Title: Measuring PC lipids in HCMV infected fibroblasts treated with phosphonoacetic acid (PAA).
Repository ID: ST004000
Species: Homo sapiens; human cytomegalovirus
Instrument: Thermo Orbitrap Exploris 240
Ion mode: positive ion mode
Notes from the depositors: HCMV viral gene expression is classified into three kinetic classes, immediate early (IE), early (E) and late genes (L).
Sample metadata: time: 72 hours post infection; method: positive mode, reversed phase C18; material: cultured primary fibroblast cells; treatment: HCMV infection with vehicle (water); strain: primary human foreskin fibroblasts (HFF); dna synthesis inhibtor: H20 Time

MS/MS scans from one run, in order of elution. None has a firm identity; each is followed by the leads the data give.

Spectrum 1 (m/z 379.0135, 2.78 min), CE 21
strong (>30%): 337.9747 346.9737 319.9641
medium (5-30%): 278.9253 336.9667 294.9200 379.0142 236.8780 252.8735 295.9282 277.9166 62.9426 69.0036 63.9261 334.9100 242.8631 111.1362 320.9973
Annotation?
Reads as inorganic or metal-containing ion. (p = 0.80)

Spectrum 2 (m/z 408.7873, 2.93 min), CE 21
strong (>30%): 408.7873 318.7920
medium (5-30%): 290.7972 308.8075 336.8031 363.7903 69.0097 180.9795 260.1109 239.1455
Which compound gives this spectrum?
Reads as inorganic or metal-containing ion. (p = 0.80)

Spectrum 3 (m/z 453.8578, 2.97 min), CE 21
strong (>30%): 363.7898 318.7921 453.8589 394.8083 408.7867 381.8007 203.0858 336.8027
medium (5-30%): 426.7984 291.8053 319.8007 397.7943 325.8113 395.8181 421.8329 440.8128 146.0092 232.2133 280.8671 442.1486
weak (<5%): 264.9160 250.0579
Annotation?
Reads as inorganic or metal-containing ion. (p = 0.80)

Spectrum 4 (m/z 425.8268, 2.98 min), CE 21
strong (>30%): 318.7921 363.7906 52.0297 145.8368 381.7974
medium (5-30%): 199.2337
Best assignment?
Reads as inorganic or metal-containing ion. (p = 0.65)

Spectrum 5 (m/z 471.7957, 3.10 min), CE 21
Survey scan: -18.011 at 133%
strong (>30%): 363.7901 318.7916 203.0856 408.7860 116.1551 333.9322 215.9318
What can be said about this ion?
Reads as inorganic or metal-containing ion. (p = 0.65)

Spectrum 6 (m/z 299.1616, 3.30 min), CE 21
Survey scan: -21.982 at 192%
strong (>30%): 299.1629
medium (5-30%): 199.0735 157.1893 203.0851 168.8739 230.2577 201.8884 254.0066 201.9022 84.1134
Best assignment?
Ion formula C12H28O6P+; adduct and structure open. Possibly formed in the source.

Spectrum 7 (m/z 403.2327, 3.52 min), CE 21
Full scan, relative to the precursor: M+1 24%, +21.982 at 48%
strong (>30%): 202.0779 [C16H10+•] 276.9865
medium (5-30%): 294.9987 209.1907 [C14H25O+ (C6H10O7 lost)] 61.9585
What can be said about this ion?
Best ion formula, uncertain: C20H35O8+. (p = 0.54)

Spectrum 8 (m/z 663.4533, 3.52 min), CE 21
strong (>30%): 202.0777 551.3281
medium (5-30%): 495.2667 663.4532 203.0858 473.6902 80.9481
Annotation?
Tentative formulas, best first: C42H64O4P+, score 0.46.

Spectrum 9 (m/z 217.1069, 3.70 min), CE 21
strong (>30%): 217.1062 [C10H17O5+ (precursor)]
medium (5-30%): 155.0704 [C8H11O3+ (C2H6O2 lost)] 173.0810 [C8H13O4+ (C2H4O lost)] 111.0441 [C6H7O2+ (C4H10O3 lost)] 80.9478 203.0040 210.0739
weak (<5%): 199.0958 [C10H15O4+ (H2O lost)] 98.0070
Best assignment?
Best ion formula, uncertain: C10H17O5+. This spectrum alone may not be enough to confirm it. (p = 0.80).
Chance of each structure: bis(2-hydroxyethyl) hexanedioate, O=C(CCCCC(=O)OCCO)OCCO as [M+H-H2O]+: 10%; Lactone G (AA-DEG), O=C1CCCCC(=O)OCCOCCO1 as [M+H]+: 10%; 6-[2-(2-hydroxyethoxy)ethoxy]-6-oxohexanoic acid, O=C(O)CCCCC(=O)OCCOCCO as [M+H-H2O]+: 7%; something else: 73%

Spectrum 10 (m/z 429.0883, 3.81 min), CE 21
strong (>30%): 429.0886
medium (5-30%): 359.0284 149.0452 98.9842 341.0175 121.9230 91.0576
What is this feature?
Reads as siloxane background ion. (p = 0.95) The spectrum may be mixed.

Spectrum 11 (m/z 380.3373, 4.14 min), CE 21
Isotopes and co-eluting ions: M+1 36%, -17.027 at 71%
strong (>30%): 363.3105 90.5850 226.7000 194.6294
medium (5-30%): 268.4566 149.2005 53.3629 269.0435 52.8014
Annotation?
Ion formula C20H46NO5+; adduct and structure open. This ion alone may not settle the call. Some main peaks are unassigned, so the spectrum may be mixed.

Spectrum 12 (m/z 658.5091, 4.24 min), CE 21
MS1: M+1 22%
strong (>30%): 658.5102 [C33H72NO11+ (precursor)] 203.0858 [C16H11+]
medium (5-30%): 133.0862 [C6H13O3+] 89.0597 [C4H9O2+] 177.1121 [C8H17O4+] 533.4978 324.3680 171.0698 431.1536
What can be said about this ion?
C33H72NO11+; most likely C33H68O11 as [M+NH4]+. No structure assigned. A better scan would help confirm this. (p = 0.76).
Chance of each structure for C33H68O11 [M+NH4]+: C13-Alcohol-10-ethoxylate, CCCCCCCCCCCCCOCCOCCOCCOCCOCCOCCOCCOCCOCCOCCO: 19%; something else: 81%

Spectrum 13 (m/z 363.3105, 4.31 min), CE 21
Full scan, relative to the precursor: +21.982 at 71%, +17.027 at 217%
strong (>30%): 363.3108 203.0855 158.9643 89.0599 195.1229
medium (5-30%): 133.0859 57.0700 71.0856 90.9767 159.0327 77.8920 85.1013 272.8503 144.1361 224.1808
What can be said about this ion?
Best ion formula, uncertain: C20H43O5+.

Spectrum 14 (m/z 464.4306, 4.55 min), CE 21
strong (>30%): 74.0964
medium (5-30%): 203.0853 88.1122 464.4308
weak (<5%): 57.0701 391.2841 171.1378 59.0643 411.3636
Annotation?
No confident match or formula. The spectrum may be mixed.

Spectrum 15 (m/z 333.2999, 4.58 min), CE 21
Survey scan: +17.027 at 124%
strong (>30%): 333.2993 [C19H41O4+ (precursor)] 203.0856 151.0966 [C6H15O4+ (C13H26 lost)] 57.0700 [C4H9+] 89.0598 71.0856 [C5H11+]
medium (5-30%): 290.7905 85.1013 [C6H13+] 133.0859 321.1690 148.1938 112.1289 269.9892 87.1063
Annotation?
Ion formula C19H41O4+; adduct and structure open. Likely class: Organooxygen compounds. (p = 1.00)

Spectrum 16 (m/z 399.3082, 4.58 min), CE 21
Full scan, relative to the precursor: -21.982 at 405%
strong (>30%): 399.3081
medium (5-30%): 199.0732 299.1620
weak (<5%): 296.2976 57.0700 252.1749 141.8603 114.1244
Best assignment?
Ion formula C21H44NaO5+; adduct and structure open. This ion alone may not settle the call.

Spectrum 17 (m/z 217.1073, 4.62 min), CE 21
strong (>30%): 217.1064 [C10H17O5+ (precursor)]
medium (5-30%): 173.0809 [C8H13O4+ (C2H4O lost)] 155.0702 [C8H11O3+ (C2H6O2 lost)] 199.1883 111.0441 [C6H7O2+ (C4H10O3 lost)] 68.9795 199.0962 [C10H15O4+ (H2O lost)]
weak (<5%): 81.9680
What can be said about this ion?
Best ion formula, uncertain: C10H17O5+. This spectrum alone may not be enough to confirm it. (p = 0.78).
Chance of each structure: bis(2-hydroxyethyl) hexanedioate, O=C(CCCCC(=O)OCCO)OCCO as [M+H-H2O]+: 10%; Lactone G (AA-DEG), O=C1CCCCC(=O)OCCOCCO1 as [M+H]+: 10%; 6-[2-(2-hydroxyethoxy)ethoxy]-6-oxohexanoic acid, O=C(O)CCCCC(=O)OCCOCCO as [M+H-H2O]+: 7%; something else: 73%

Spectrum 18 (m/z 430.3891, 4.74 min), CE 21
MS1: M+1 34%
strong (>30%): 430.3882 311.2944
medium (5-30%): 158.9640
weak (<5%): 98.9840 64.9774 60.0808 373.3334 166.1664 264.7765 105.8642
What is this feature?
Tentative formulas, best first: C25H52NO4+, score 0.61. Assuming C25H52NO4+: fragment formulas: 311.2944 C20H39O2+, 60.0808 C3H10N+.

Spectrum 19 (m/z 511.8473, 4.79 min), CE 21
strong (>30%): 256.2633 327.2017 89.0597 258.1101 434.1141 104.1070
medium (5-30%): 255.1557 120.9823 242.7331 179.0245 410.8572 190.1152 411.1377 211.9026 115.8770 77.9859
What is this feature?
No annotation.
